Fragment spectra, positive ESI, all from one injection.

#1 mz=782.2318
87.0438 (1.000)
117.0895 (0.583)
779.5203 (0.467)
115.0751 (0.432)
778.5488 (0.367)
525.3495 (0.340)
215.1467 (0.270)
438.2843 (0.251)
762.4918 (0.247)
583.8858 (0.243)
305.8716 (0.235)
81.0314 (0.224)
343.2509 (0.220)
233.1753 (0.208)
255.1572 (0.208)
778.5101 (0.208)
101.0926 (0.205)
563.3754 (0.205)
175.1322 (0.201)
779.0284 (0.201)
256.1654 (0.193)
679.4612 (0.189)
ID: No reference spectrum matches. Formula: undetermined. Low-mass fragments fit 115.0751 C6H11O2+, 87.0438 C4H7O2+. Retention time: 9.8 min.

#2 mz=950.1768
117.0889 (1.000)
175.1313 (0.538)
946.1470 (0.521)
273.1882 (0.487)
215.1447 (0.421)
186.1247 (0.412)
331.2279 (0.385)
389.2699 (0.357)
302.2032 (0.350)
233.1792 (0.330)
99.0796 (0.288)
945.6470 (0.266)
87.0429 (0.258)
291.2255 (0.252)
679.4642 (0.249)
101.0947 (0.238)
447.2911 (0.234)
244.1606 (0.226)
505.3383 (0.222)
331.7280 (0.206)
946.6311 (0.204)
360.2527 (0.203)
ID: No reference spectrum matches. Formula: undetermined. Low-mass fragments fit 99.0796 C6H11O+, 87.0429 C4H7O2+. Retention time: 9.8 min.

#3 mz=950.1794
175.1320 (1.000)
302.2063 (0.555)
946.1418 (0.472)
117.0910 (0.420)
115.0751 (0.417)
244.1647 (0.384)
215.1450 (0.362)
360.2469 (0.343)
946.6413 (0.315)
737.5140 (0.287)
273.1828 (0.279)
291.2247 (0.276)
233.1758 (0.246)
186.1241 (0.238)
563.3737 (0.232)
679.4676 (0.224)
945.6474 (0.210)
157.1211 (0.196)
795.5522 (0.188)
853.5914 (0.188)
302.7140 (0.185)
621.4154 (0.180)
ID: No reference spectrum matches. Formula: undetermined. Low-mass fragments fit 157.1211 C9H17O2+, 115.0751 C6H11O2+. Retention time: 9.7 min.

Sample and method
Species: Homo sapiens
Mass spectrometer: maXis
Material: feces
Dataset: Danone fermentation study
